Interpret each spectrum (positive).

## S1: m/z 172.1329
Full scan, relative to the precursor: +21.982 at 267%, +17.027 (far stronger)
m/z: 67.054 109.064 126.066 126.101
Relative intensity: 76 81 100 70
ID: Composition C9H18NO2+; not identified further. Much of the strong signal is not assigned to this ion. It comes off at 12.3 min. CE 50.

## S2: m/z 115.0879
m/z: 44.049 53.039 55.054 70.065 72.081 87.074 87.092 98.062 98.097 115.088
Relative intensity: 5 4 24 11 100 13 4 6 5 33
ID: Small ions: 72.081 C4H10N+, 70.065 C4H8N+, 55.054 C4H7+, 44.049 C2H6N+. The spectrum may be mixed. It comes off at 12.3 min. CE 50.

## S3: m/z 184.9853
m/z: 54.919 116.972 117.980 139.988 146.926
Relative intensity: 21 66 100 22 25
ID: Likely inorganic or metal-containing ion. Estimated probability 0.65. It comes off at 12.3 min. CE 50.

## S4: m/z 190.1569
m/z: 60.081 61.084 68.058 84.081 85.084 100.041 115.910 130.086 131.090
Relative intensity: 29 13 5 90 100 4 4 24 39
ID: Small ions: 84.081 C5H10N+, 60.081 C3H10N+. Often a marker: 84.081 (lysine or pipecolate immonium); isomers are possible. The spectrum may be mixed. It comes off at 12.3 min. CE 50.

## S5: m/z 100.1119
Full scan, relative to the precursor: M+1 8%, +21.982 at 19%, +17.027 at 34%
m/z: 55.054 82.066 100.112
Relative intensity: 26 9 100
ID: Composition C6H14N+; not identified further. A better scan would help confirm this. Estimated probability 0.98. It comes off at 12.3 min. CE 50.
Fragment ions: 55.054 C4H7+ (loss of C2H7N); 100.112 C6H14N+ precursor

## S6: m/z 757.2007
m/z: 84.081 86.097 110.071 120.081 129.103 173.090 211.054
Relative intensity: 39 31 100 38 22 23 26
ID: Small ions: 110.071 C5H8N3+, 86.097 C5H12N+, 84.081 C5H10N+. Often a marker: 110.071 (histidine immonium), 86.097 (leucine or isoleucine immonium), 84.081 (lysine or pipecolate immonium); isomers are possible. The spectrum may be mixed. It comes off at 12.3 min. CE 50.

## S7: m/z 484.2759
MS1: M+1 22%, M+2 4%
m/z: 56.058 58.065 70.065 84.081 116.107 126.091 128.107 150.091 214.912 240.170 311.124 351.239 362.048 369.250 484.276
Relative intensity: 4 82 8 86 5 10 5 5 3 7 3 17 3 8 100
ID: Small ions: 150.091 C9H12NO+, 128.107 C7H14NO+, 126.091 C7H12NO+, 116.107 C6H14NO+, 84.081 C5H10N+, 70.065 C4H8N+, 58.065 C3H8N+. Often a marker: 84.081 (lysine or pipecolate immonium); isomers are possible. It comes off at 12.3 min. CE 50.

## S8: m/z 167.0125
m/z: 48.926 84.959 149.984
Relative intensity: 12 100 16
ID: Reads as calcium adduct ion (CaC5H7N2O2+). A better scan would help confirm this. Estimated probability 0.74. It comes off at 12.3 min. CE 50.

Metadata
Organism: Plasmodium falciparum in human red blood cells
MS platform: Thermo Orbitrap Exploris 240
Time: 12 h
Strain: PfD7-GFP
Material: red blood cells
Treatment: vehicle (DMSO)
Health: infected
Run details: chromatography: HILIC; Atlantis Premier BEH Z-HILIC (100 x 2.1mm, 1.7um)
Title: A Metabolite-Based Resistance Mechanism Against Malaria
